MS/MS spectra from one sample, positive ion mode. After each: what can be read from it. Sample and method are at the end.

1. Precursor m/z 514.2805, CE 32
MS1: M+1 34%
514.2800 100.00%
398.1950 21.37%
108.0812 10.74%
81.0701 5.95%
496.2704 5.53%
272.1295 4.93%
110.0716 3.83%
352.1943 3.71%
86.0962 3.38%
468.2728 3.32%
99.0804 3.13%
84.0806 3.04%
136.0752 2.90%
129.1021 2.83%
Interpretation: Tentative composition C29H40NO7+. Retention time: 491 s.
Peak assignments: 514.2800 precursor | 496.2704 C29H38NO6+ loss of H2O | 398.1950 C23H28NO5+ | 136.0752 C8H10NO+ | 108.0812 C7H10N+ | 99.0804 C6H11O+ | 86.0962 C5H12N+ | 84.0806 C5H10N+ | 81.0701 C6H9+

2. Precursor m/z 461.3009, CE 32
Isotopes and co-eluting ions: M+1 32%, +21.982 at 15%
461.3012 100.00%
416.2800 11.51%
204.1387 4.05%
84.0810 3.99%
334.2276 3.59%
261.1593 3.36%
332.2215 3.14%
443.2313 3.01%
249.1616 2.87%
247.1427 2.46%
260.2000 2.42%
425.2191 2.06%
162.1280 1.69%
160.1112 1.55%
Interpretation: Tentative composition C26H41N2O5+. Retention time: 486 s.
Peak assignments: 461.3012 precursor | 416.2800 C25H38NO4+ loss of CH3NO | 332.2215 C20H30NO3+ | 261.1593 C15H21N2O2+ | 204.1387 C13H18NO+ | 162.1280 C11H16N+ | 84.0810 C5H10N+

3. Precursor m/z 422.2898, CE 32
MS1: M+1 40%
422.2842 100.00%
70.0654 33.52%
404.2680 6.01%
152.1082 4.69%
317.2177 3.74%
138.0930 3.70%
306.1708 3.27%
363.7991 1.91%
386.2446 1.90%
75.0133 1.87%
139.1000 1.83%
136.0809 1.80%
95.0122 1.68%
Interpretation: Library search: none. Formula candidates: C24H40NO5+ (score 0.45, explains 37%). Low-mass fragments fit 70.0654 C4H8N+. Retention time: 492 s.

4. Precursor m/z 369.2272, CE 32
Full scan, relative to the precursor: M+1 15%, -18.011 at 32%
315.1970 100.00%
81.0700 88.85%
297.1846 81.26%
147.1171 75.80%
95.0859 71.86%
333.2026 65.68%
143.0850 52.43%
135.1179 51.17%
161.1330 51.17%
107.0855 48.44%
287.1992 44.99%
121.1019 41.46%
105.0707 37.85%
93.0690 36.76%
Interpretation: The ion is C20H33O6+. Retention time: 493 s.
Peak assignments: 297.1846 C20H25O2+ loss of H8O4 | 161.1330 C12H17+ | 147.1171 C11H15+ | 143.0850 C11H11+ | 135.1179 C10H15+ | 121.1019 C9H13+ | 107.0855 C8H11+ | 105.0707 C8H9+ | 95.0859 C7H11+ | 93.0690 C7H9+ | 81.0700 C6H9+

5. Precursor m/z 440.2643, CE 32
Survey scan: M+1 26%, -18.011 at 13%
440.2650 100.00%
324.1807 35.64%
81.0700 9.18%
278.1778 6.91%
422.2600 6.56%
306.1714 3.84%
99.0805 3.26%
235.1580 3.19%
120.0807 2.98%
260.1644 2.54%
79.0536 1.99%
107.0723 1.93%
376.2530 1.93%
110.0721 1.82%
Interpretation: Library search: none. No formula scored well. Low-mass fragments fit 120.0807 C8H10N+, 99.0805 C6H11O+, 81.0700 C6H9+. Retention time: 491 s.

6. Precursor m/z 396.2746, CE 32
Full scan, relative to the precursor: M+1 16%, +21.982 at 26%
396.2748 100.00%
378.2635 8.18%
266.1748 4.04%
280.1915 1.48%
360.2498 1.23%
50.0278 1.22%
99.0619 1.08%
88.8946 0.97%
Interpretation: Tentative composition C22H38NO5+. Retention time: 490 s.
Peak assignments: 396.2748 precursor | 378.2635 C22H36NO4+ loss of H2O | 280.1915 C16H26NO3+ | 266.1748 C15H24NO3+

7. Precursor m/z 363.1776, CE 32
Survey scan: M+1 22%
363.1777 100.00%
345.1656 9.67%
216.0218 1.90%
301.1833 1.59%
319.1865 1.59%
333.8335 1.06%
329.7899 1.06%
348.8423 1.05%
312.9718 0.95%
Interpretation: The ion is C18H28NaO6+. A better scan would help confirm this. Retention time: 489 s.

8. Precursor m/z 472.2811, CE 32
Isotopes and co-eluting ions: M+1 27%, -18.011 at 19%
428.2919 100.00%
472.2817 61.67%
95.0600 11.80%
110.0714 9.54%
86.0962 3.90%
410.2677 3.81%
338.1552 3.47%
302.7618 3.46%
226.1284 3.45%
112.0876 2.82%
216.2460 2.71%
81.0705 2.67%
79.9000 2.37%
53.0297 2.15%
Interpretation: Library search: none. No formula scored well. Losses from the precursor: CO2 to 428.2919. Low-mass fragments fit 110.0714 C5H8N3+, 95.0600 C5H7N2+. Retention time: 492 s.

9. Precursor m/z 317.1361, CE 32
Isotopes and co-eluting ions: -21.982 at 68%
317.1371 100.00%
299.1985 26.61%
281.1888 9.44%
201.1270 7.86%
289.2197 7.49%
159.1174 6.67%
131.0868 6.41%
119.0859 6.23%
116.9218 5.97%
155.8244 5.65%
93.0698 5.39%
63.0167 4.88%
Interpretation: Tentative composition C16H22NaO5+. A better scan would help confirm this. Retention time: 492 s.

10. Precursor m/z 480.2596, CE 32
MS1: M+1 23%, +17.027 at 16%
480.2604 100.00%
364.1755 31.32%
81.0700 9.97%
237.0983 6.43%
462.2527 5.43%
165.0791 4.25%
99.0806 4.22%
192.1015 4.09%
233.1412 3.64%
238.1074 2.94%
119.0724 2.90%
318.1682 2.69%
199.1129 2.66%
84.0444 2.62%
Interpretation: Tentative composition C25H38NO8+. A better scan would help confirm this. Retention time: 490 s.
Peak assignments: 480.2604 precursor | 364.1755 C19H26NO6+ | 238.1074 C12H16NO4+ | 233.1412 C14H19NO2+• | 192.1015 C11H14NO2+ | 165.0791 C9H11NO2+• | 99.0806 C6H11O+ | 84.0444 C4H6NO+ | 81.0700 C6H9+

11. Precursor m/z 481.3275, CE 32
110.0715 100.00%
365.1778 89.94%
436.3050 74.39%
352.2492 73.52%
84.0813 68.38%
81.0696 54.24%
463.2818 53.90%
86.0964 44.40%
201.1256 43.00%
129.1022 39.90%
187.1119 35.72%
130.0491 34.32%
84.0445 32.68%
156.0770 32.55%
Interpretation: Tentative composition C26H45N2O6+. Another ion of the same compound would help confirm this. The spectrum may be mixed. Retention time: 490 s.
Peak assignments: 436.3050 C25H42NO5+ loss of CH3NO | 352.2492 C20H34NO4+ | 187.1119 C13H15O+ | 130.0491 C5H8NO3+ | 129.1022 C6H13N2O+ | 86.0964 C5H12N+ | 84.0813 C5H10N+ | 84.0445 C4H6NO+ | 81.0696 C6H9+

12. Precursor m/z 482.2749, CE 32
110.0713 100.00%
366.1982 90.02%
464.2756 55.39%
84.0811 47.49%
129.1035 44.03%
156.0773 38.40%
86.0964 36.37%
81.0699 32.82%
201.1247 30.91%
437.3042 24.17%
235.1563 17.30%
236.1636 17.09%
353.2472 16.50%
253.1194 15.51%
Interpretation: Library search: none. No formula scored well. Low-mass fragments fit 110.0713 C5H8N3+, 86.0964 C5H12N+, 84.0811 C5H10N+, 81.0699 C6H9+. The spectrum may be mixed. Retention time: 489 s.

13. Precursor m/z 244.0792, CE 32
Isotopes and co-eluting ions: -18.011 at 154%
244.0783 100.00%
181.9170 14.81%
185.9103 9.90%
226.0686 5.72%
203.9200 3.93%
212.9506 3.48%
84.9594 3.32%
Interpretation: The ion is C8H15NNaO6+. Retention time: 486 s.

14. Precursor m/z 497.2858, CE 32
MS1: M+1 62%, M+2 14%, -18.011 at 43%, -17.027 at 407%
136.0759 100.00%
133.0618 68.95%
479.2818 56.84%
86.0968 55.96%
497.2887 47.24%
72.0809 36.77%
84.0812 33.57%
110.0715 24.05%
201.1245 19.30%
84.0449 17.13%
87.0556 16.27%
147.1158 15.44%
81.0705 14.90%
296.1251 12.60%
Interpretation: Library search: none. No formula scored well. Low-mass fragments fit 136.0759 C8H10NO+, 110.0715 C5H8N3+, 87.0556 C3H7N2O+, 86.0968 C5H12N+, 84.0812 C5H10N+, 84.0449 C4H6NO+, 81.0705 C6H9+, 72.0809 C4H10N+. Retention time: 492 s.

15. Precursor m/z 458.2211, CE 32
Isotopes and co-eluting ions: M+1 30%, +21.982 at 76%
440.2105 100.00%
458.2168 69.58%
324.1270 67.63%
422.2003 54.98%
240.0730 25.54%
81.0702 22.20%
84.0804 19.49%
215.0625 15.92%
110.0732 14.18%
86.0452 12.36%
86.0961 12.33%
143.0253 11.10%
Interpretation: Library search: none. No formula scored well. Losses from the precursor: H2O to 440.2105, 2 H2O to 422.2003. Low-mass fragments fit 86.0961 C5H12N+, 84.0804 C5H10N+, 81.0702 C6H9+. Retention time: 487 s.

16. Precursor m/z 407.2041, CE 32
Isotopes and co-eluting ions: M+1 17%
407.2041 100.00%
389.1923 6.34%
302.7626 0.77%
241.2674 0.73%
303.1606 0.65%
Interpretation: Tentative composition C20H32NaO7+. A better scan would help confirm this. Retention time: 491 s.
Peak assignments: 407.2041 precursor | 389.1923 C20H30NaO6+ loss of H2O

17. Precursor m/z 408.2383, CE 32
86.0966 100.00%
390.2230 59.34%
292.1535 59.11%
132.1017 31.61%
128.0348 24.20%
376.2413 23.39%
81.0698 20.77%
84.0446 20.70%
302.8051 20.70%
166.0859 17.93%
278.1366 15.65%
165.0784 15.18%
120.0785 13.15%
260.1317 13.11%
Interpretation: Tentative composition C22H34NO6+. The spectrum may be mixed. Retention time: 492 s.
Peak assignments: 292.1535 C16H22NO4+ | 166.0859 C9H12NO2+ | 165.0784 C9H11NO2+• | 132.1017 C6H14NO2+ | 128.0348 C5H6NO3+ | 86.0966 C5H12N+ | 84.0446 C4H6NO+ | 81.0698 C6H9+

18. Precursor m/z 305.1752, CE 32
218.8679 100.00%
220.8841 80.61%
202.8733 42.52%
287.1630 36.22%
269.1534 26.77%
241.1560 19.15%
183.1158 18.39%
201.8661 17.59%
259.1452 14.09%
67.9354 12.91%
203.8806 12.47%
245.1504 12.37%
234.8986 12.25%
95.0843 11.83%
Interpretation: The ion is C18H25O4+. A better scan would help confirm this. The spectrum may be mixed. Retention time: 490 s.

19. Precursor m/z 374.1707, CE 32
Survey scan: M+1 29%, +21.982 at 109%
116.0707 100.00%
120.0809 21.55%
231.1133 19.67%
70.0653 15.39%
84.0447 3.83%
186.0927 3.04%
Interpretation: [M+H]+ of C19H23N3O5; a weak lead is O=C1CCC(C(=O)NC(Cc2ccccc2)C(=O)N2CCCC2C(=O)O)N1 or something close to it. Retention time: 493 s.
Peak assignments: 231.1133 C13H15N2O2+ | 120.0809 C8H10N+ | 116.0707 C5H10NO2+ | 70.0653 C4H8N+
Ranked candidates: O=C1CCC(C(=O)NC(Cc2ccccc2)C(=O)N2CCCC2C(=O)O)N1 as [M+H]+ (0.62) | Glu-Phe-Pro, NC(CCC(=O)O)C(=O)NC(Cc1ccccc1)C(=O)N1CCCC1C(=O)O as [M+H-H2O]+ (0.08) | something else (0.30)

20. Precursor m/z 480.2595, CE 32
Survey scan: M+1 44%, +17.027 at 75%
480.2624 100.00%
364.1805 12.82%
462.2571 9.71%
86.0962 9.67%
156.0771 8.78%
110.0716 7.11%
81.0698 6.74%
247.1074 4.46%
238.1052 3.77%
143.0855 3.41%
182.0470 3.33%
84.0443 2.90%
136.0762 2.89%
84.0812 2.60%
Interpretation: Tentative composition C25H38NO8+. A better scan would help confirm this. Retention time: 494 s.

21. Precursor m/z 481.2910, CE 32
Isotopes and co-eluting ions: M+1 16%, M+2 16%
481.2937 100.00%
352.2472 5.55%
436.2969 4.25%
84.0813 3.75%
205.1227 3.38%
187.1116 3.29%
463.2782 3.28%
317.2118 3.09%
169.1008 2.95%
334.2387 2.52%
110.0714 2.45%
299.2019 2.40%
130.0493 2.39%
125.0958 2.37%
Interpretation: Tentative composition C25H41N2O7+. A better scan would help confirm this. Retention time: 488 s.
Peak assignments: 481.2937 precursor | 352.2472 C20H34NO4+ | 334.2387 C20H32NO3+ | 317.2118 C20H29O3+ | 299.2019 C20H27O2+ | 205.1227 C13H17O2+ | 187.1116 C13H15O+ | 169.1008 C13H13+ | 130.0493 C5H8NO3+ | 125.0958 C8H13O+ | 84.0813 C5H10N+

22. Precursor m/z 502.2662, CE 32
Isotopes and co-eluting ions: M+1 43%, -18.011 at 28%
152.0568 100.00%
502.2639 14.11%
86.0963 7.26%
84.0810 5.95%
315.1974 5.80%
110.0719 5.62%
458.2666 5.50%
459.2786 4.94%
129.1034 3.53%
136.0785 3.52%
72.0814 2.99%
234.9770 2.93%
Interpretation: Tentative composition C25H36N5O6+. Retention time: 490 s.
Peak assignments: 502.2639 precursor | 152.0568 C5H6N5O+ | 110.0719 C5H8N3+ | 86.0963 C5H12N+ | 84.0810 C5H10N+
Ranked candidates for C25H35N5O6 [M+H]+: O=C(CCCC=CCC1C(=O)CC(O)C1C=CC(O)CCCCCO)Nc1nc2[nH]cnc2c(=O)[nH]1 (in silico) (0.12) | something else (0.88)

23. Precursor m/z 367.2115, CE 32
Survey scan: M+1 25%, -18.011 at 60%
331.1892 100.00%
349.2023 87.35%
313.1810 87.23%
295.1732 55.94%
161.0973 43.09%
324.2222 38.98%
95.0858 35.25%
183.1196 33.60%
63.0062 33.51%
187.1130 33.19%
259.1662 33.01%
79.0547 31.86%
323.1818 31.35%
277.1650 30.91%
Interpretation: The ion is C20H31O6+. Retention time: 491 s.

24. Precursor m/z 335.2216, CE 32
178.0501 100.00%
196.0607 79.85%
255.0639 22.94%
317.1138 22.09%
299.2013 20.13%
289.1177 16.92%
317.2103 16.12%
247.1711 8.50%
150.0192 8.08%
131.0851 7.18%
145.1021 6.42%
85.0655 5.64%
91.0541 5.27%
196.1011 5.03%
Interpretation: The ion is C20H31O4+. The spectrum may be mixed. Retention time: 485 s.

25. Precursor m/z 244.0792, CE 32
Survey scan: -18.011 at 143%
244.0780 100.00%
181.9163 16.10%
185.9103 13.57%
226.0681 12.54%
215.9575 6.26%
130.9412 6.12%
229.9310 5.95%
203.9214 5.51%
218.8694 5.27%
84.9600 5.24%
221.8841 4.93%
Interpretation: Tentative composition C8H15NNaO6+. Retention time: 490 s.

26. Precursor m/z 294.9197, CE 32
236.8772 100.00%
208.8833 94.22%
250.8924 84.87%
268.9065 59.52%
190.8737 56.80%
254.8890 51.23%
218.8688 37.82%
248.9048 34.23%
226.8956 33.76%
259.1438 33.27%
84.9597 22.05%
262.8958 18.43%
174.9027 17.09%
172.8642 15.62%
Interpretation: Reads as inorganic or metal-containing ion. The spectrum may be mixed. Retention time: 492 s.

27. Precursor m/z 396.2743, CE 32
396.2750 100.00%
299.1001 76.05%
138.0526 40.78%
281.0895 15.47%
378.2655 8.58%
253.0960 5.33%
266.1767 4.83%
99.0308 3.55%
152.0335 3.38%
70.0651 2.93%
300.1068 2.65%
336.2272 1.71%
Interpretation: Tentative composition C22H38NO5+. A better scan would help confirm this. The spectrum may be mixed. Retention time: 495 s.

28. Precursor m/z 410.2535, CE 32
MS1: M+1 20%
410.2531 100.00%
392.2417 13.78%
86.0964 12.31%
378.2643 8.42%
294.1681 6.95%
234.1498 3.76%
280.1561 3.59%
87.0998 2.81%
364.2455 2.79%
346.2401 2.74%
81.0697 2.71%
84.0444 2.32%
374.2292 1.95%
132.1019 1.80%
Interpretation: The ion is C22H36NO6+. Retention time: 494 s.

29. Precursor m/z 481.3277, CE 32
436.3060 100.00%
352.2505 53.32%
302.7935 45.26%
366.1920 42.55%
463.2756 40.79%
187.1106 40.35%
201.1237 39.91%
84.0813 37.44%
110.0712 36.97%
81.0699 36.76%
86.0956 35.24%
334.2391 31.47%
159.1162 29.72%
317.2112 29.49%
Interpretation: Tentative composition C26H45N2O6+. Another ion of the same compound would help confirm this. The spectrum may be mixed. Retention time: 494 s.
Peak assignments: 436.3060 C25H42NO5+ loss of CH3NO | 366.1920 C19H28NO6+ | 352.2505 C23H32N2O+• | 334.2391 C20H32NO3+ | 317.2112 C20H29O3+ | 201.1237 C9H17N2O3+ | 159.1162 C12H15+ | 86.0956 C5H12N+ | 84.0813 C5H10N+ | 81.0699 C6H9+

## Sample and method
Source: Homo sapiens
Instrument: Thermo Q Exactive HF-X Orbitrap
Sample metadata: material: seminal plasma; birth outcome: Not-live birth; clinical group: normal semen quality; chromatography: Reversed phase; Acquity UPLC HSS T3 C18 (100 x 2.1mm, 1.8um); seminal quality: NSQ
Study: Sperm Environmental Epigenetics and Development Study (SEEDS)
